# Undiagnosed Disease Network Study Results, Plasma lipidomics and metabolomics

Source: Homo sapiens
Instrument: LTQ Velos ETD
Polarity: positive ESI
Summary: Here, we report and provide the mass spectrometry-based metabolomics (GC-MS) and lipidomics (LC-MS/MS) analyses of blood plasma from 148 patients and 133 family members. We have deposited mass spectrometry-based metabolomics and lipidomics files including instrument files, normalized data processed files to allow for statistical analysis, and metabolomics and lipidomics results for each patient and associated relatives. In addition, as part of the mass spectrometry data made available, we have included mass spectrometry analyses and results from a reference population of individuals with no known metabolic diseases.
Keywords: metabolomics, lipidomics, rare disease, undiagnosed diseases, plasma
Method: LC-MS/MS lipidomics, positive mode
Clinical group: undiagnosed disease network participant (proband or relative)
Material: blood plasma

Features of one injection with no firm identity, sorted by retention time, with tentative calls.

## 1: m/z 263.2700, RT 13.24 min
104.9921 9
132.1383 100 C7H18NO+
245.1170 3
245.1535 7
245.2264 6
Result: Best ion formula, uncertain: C14H35N2O2+.

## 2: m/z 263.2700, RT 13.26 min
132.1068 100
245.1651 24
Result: Best ion formula, uncertain: C14H35N2O2+. A better scan would help confirm this. Much of the strong signal is not assigned to this ion.

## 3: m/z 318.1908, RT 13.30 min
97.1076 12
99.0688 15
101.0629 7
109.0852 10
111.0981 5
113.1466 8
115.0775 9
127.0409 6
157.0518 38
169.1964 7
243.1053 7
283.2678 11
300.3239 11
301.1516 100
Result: Ion formula C15H28NO6+; adduct and structure open. A better scan would help confirm this.

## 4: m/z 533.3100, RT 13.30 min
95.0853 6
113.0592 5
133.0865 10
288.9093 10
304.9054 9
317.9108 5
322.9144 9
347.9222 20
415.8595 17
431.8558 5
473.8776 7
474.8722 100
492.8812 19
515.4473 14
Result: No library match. No confident formula. By mass alone: 133.0865 C6H13O3+, 95.0853 C7H11+.

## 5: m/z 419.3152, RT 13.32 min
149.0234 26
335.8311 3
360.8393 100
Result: C26H43O4+; most likely C26H42O4 as [M+H]+. No structure assigned. Much of the strong signal is not assigned to this ion.

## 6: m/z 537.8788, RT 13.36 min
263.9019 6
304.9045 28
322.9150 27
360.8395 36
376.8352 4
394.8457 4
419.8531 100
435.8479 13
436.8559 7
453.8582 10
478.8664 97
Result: Reads as inorganic or metal-containing ion.

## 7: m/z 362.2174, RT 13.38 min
95.0483 13 C6H7O+
95.0856 21 C7H11+
97.0645 74 C6H9O+
99.0439 100 C5H7O2+
101.0599 38 C5H9O2+
111.0804 37 C7H11O+
113.0598 56 C6H9O2+
115.0747 17 C6H11O2+
123.0805 30 C8H11O+
131.0710 19 C6H11O3+
141.0913 22 C8H13O2+
157.0856 18 C8H13O3+
319.8303 28
320.8367 22
Result: C17H32NO7+; most likely C17H28O7 as [M+NH4]+. No structure assigned.

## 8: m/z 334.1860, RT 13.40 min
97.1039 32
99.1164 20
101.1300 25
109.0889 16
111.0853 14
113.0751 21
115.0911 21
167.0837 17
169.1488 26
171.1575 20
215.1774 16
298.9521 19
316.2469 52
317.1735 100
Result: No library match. No confident formula. By mass alone: 99.1164 C7H15+.

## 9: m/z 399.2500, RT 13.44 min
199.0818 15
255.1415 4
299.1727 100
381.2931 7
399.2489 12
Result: Ion formula C18H40O7P+; adduct and structure open. A better scan would help confirm this. Much of the strong signal is not assigned to this ion.

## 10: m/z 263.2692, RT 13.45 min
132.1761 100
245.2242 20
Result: Best ion formula, uncertain: C14H35N2O2+. A better scan would help confirm this. Much of the strong signal is not assigned to this ion.

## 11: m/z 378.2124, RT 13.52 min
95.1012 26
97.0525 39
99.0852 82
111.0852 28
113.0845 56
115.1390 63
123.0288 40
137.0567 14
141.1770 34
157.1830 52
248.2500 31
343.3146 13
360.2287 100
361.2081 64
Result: Best ion formula, uncertain: C17H32NO8+. A better scan would help confirm this.

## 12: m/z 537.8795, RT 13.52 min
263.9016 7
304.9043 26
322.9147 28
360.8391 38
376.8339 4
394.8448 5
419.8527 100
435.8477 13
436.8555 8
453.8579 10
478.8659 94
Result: Reads as inorganic or metal-containing ion.

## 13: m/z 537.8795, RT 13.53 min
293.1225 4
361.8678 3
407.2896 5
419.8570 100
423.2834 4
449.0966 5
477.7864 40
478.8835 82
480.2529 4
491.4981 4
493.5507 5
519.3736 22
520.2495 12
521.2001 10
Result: Reads as inorganic or metal-containing ion. A better scan would help confirm this.

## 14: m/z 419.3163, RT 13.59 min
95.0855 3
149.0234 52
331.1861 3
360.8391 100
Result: C26H43O4+; most likely C26H42O4 as [M+H]+. No structure assigned. Much of the strong signal is not assigned to this ion.

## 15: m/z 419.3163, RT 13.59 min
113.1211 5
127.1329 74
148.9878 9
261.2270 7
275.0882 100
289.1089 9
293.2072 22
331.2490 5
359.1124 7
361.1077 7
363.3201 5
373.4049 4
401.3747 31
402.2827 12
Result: Best ion formula, uncertain: C26H43O4+. A better scan would help confirm this. Much of the strong signal is not assigned to this ion.

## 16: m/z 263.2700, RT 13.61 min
104.9921 9
132.1383 100 C7H18NO+
245.1534 6
245.2262 4
Result: Best ion formula, uncertain: C14H35N2O2+.

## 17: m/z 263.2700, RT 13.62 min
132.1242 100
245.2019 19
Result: Best ion formula, uncertain: C14H35N2O2+. A better scan would help confirm this. Much of the strong signal is not assigned to this ion.

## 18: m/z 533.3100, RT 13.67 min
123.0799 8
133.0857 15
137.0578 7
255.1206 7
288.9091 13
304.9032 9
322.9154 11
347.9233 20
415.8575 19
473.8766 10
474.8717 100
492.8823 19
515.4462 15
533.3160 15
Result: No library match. No confident formula. By mass alone: 133.0857 C6H13O3+.

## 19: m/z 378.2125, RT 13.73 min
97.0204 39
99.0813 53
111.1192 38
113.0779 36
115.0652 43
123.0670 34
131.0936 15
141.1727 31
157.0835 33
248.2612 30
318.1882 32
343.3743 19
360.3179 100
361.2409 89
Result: Best ion formula, uncertain: C17H32NO8+. A better scan would help confirm this.

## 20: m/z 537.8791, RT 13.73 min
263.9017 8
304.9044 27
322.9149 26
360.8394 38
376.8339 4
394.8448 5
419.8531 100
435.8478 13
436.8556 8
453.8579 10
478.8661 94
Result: Reads as inorganic or metal-containing ion.

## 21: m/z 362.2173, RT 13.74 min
97.0647 46 C6H9O+
99.0439 100 C5H7O2+
101.0592 32 C5H9O2+
111.0807 23 C7H11O+
113.0596 35 C6H9O2+
115.0755 32 C6H11O2+
123.0803 27 C8H11O+
131.0703 28 C6H11O3+
157.0869 17 C8H13O3+
229.8953 17
302.8287 18
319.8315 57
320.8374 75
337.8432 16
Result: C17H32NO7+; most likely C17H28O7 as [M+NH4]+. No structure assigned. A better scan would help confirm this.

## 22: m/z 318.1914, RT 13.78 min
95.0854 8 C7H11+
97.0646 49 C6H9O+
99.0439 100 C5H7O2+
101.0597 14 C5H9O2+
109.0648 7 C7H9O+
111.0438 6 C6H7O2+
113.0594 11 C6H9O2+
115.0752 34 C6H11O2+
123.0805 13 C8H11O+
141.0912 7 C8H13O2+
157.0861 40 C8H13O3+
169.0869 7 C9H13O3+
276.8182 9
294.8289 6
Result: C15H28NO6+; most likely C15H24O6 as [M+NH4]+. No structure assigned.
Chance of each structure for C15H24O6 [M+NH4]+: 0.11 CC=COC1C(C2COC(C)(C)O2)OC2OC(C)(C)OC21 | 0.89 none of these

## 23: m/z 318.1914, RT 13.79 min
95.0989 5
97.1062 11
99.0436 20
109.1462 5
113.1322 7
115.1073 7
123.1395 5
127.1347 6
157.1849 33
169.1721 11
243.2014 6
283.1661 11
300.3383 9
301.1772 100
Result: Ion formula C15H28NO6+; adduct and structure open. A better scan would help confirm this. Much of the strong signal is not assigned to this ion.

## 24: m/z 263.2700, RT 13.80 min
104.9923 9
132.1384 100 C7H18NO+
245.1538 6
245.2269 4
Result: Best ion formula, uncertain: C14H35N2O2+.

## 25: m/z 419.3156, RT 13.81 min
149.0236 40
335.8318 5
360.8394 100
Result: C26H43O4+; most likely C26H42O4 as [M+H]+. No structure assigned. Much of the strong signal is not assigned to this ion.

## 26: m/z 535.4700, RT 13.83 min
95.0854 9 C7H11+
97.1010 6 C7H13+
109.1012 11 C8H13+
111.1169 3 C8H15+
121.1012 7 C9H13+
123.1169 5 C9H15+
135.1170 6 C10H15+
191.1798 5 C14H23+
209.1902 11 C14H25O+
253.2530 6 C17H33O+
417.8573 11
433.8512 3
476.8707 26
535.4722 100 C34H63O4+ (precursor)
Result: Best ion formula, uncertain: C34H63O4+. A better scan would help confirm this.

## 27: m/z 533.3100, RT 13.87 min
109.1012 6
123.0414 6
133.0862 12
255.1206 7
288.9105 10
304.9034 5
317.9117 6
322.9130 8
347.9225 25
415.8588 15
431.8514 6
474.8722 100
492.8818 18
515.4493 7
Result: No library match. No confident formula. By mass alone: 133.0862 C6H13O3+, 109.1012 C8H13+.

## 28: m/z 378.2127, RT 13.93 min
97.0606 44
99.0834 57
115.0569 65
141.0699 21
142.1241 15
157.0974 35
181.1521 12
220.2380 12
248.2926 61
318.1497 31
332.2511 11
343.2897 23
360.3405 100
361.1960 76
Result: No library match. No confident formula. By mass alone: 157.0974 C7H13N2O2+, 141.0699 C11H9+.

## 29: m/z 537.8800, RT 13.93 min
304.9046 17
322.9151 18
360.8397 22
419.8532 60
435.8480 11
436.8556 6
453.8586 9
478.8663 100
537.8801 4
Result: Reads as inorganic or metal-containing ion.
